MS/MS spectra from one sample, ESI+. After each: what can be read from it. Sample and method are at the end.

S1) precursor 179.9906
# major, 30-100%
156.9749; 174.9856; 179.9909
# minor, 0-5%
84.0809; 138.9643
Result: Reads as inorganic or metal-containing ion. Confidence 0.80. Elutes at 0.2 min.

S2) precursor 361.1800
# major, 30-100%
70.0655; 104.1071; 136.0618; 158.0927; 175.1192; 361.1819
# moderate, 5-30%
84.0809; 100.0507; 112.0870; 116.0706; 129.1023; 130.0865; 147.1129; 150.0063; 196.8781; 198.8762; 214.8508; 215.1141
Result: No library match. Formula: undetermined. Fragments with one fitting formula: 158.0927 C6H12N3O2+, 147.1129 C6H15N2O2+, 136.0618 C5H6N5+, 130.0865 C6H12NO2+, 129.1023 C6H13N2O+, 116.0706 C5H10NO2+, 112.0870 C5H10N3+, 104.1071 C5H14NO+, 100.0507 C3H6N3O+, 84.0809 C5H10N+, 70.0655 C4H8N+. Possible markers: 136.0618 (protonated adenine), 104.1071 (choline), 84.0809 (lysine or pipecolate immonium). Elutes at 0.2 min.

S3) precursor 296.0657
# major, 30-100%
104.1070 [C5H14NO+ choline]
# moderate, 5-30%
86.0965 [C5H12N+]; 236.9926 [C5H11KO6P+ from *CCOP(=O)([O-])OCC(O)CO]; 296.0657 [precursor]
Result: Likely Glycero-3-phosphocholine, C[N+](C)(C)CCOP(=O)([O-])OCC(O)CO (C8H20NO6P, [M+K]+). Confidence 0.87. Elutes at 0.3 min.
Structure candidates for C8H20NO6P [M+K]+, most likely first: 87% Glycero-3-phosphocholine, C[N+](C)(C)CCOP(=O)([O-])OCC(O)CO; 13% something else

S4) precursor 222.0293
# major, 30-100%
86.0965 [C5H12N+]; 104.1070 [C5H14NO+]; 162.9559 [C2H5KO4P+ loss of C3H9N]; 222.0299 [precursor]
# moderate, 5-30%
184.0125; 197.9519; 215.9625
# minor, 0-5%
84.0810 [C5H10N+]; 199.9905
Result: [M+K]+ of C5H14NO4P; best candidate, uncertain: Phosphocholine, C[N+](C)(C)CCOP(=O)([O-])O. Likely class: Organic phosphoric acids and derivatives. Confidence 0.63. Elutes at 0.3 min.
Structure candidates for C5H14NO4P [M+K]+, most likely first: 63% Phosphocholine, C[N+](C)(C)CCOP(=O)([O-])O; 37% something else

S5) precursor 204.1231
# major, 30-100%
85.0285 [C4H5O2+]; 204.1231 [precursor]
# moderate, 5-30%
60.0812 [C3H10N+]; 112.1120 [C7H14N+ loss of C2H4O4]; 129.1385; 145.0495 [C6H9O4+ loss of C3H9N]
Result: [M]+ of C9H18NO4; a weak lead is Acetylcarnitine, CC(=O)OC(CC(=O)O)C[N+](C)(C)C or something close to it. Confidence 0.70. Elutes at 0.3 min.
Structure candidates for C9H18NO4 [M+H]+, most likely first: 30% Acetylcarnitine, CC(=O)OC(CC(=O)O)C[N+](C)(C)C; 70% something else

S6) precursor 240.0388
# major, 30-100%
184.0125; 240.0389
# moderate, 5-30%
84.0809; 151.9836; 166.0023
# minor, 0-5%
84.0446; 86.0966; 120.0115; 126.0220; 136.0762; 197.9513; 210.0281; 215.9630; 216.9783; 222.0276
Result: Reads as metal adduct ion. Confidence 0.55. Elutes at 0.3 min.

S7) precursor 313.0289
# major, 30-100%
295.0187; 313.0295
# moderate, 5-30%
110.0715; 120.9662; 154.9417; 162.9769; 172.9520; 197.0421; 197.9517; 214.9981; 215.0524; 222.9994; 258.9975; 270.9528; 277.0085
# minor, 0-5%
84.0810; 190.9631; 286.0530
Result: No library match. Formula: undetermined. Precursor loses H2O to 295.0187, 2 H2O to 277.0085, H3PO4 to 215.0524. Fragments with one fitting formula: 110.0715 C5H8N3+. Elutes at 0.3 min.

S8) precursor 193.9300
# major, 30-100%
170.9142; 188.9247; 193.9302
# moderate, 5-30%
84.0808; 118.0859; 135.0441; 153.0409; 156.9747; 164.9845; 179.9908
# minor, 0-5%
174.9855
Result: Reads as inorganic or metal-containing ion. Confidence 0.80. Elutes at 0.3 min.

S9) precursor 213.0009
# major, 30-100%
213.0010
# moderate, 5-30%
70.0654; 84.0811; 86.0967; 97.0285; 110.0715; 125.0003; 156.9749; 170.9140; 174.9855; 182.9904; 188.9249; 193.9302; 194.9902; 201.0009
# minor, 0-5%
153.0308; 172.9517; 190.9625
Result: Reads as metal adduct ion. Confidence 0.59. Elutes at 0.3 min.

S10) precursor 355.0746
# major, 30-100%
131.0452 [C4H7N2O3+]; 177.0332 [C5H9N2O3S+]; 256.0159
# moderate, 5-30%
92.0165 [C2H6NOS+]; 110.0714 [C5H8N3+]; 130.0501 [C5H8NO3+]; 162.0224 [C5H8NO3S+]; 181.9790; 199.9899; 209.0053 [C5H9N2O3S2+]; 211.0217 [C5H11N2O3S2+]; 235.0191; 257.0181; 275.0037; 355.0752 [precursor]
# minor, 0-5%
113.0350 [C4H5N2O2+]; 129.1026 [C6H13N2O+]
Result: Likely Cys-Gly disulfide, NC(CSSCC(N)C(=O)NCC(=O)O)C(=O)NCC(=O)O or a close isomer (C10H18N4O6S2, [M+H]+). Confidence 0.71. Elutes at 0.3 min.
Structure candidates for C10H18N4O6S2 [M+H]+, most likely first: 71% Cys-Gly disulfide, NC(CSSCC(N)C(=O)NCC(=O)O)C(=O)NCC(=O)O; 29% something else

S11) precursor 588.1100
# major, 30-100%
136.0619 [C5H6N5+]
# moderate, 5-30%
97.0286 [C5H5O2+]; 428.0383
Result: Likely CCOC1OC(COP(=O)(O)OP(=O)(O)OCC2OC(n3cnc4c(N)ncnc43)C(O)C2O)C(O)C1O or a close isomer (C17H27N5O14P2, [M+H]+). Confidence 0.70. Elutes at 0.3 min.
Structure candidates for C17H27N5O14P2 [M+H]+, most likely first: 70% CCOC1OC(COP(=O)(O)OP(=O)(O)OCC2OC(n3cnc4c(N)ncnc43)C(O)C2O)C(O)C1O; 30% something else

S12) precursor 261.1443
# major, 30-100%
84.0810 [C5H10N+]; 85.0286 [C4H5O2+]; 86.0965 [C5H12N+]; 98.9842; 109.0284 [C6H5O2+]; 261.1445 [precursor]
# moderate, 5-30%
81.0337 [C5H5O+]; 104.1069 [C5H14NO+]; 127.0390 [C6H7O3+]; 129.1025 [C6H13N2O+]; 130.0500 [C5H8NO3+]; 130.0863 [C6H12NO2+]; 145.0495 [C6H9O4+]; 147.0766 [C5H11N2O3+]; 147.1128 [C6H15N2O2+]; 148.0607 [C5H10NO4+]; 163.0602 [C6H11O5+ loss of C5H10N2]; 215.1397 [C10H19N2O3+ loss of CH2O2]
Result: C11H21N2O5+; most likely C11H20N2O5 as [M+H]+. No structure assigned. Confidence 0.84. Elutes at 0.3 min.

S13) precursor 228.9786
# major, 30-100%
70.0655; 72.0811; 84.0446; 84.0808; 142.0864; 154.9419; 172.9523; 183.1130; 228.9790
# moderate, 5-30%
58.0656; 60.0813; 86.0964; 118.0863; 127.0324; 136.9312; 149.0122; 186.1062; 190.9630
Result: Reads as inorganic or metal-containing ion. This scan alone may not settle the call. Confidence 0.78. Elutes at 0.3 min.

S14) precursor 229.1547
# major, 30-100%
84.0809 [C5H10N+]; 112.1121 [C7H14N+]; 129.1387 [C7H17N2+]; 229.1548 [precursor]
# moderate, 5-30%
58.0655 [C3H8N+]; 70.0655 [C4H8N+]; 72.0810 [C4H10N+]; 84.0446 [C4H6NO+]; 86.0965 [C5H12N+]; 98.0964 [C6H12N+]; 118.0863 [C5H12NO2+]; 127.0323; 127.1231 [C7H15N2+]; 142.0865 [C7H12NO2+ loss of C4H9NO]; 172.9524; 183.1129 [C9H15N2O2+ loss of C2H6O]; 186.1061; 190.9633
Result: Tentative composition C11H21N2O3+. Confidence 0.65. Elutes at 0.4 min.

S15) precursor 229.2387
# major, 30-100%
84.0809 [C5H10N+]; 112.1122 [C7H14N+]; 129.1387 [C7H17N2+]
# moderate, 5-30%
58.0656 [C3H8N+]; 60.0812 [C3H10N+]; 70.0655 [C4H8N+]; 72.0812 [C4H10N+]; 84.0448; 86.0965 [C5H12N+]; 98.0966 [C6H12N+]; 118.0862; 127.0324; 127.1230 [C7H15N2+]; 142.0864; 172.9525; 183.1125; 186.1066; 229.2392 [precursor]
Result: C12H29N4+; most likely C12H28N4 as [M+H]+. No structure assigned. Confidence 0.75. Elutes at 0.4 min.
Structure candidates for C12H28N4 [M+H]+, most likely first: 10% CC=NCCCNCCCCNCCCN; 7% 1,4,8,13-tetrazacyclohexadecane, C1CCNCCCNCCNCCCNC1; 83% something else

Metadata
Species: Mus musculus
Mass spectrometer: Q Exactive
Preparation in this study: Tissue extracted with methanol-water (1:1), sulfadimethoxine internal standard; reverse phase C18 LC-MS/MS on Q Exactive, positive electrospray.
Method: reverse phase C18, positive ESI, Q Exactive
Material: colon
Extract: methanol-water (1:1)
Project: ABX 3D Mouse Plates 1-16
Tags: 3DMouse
Repository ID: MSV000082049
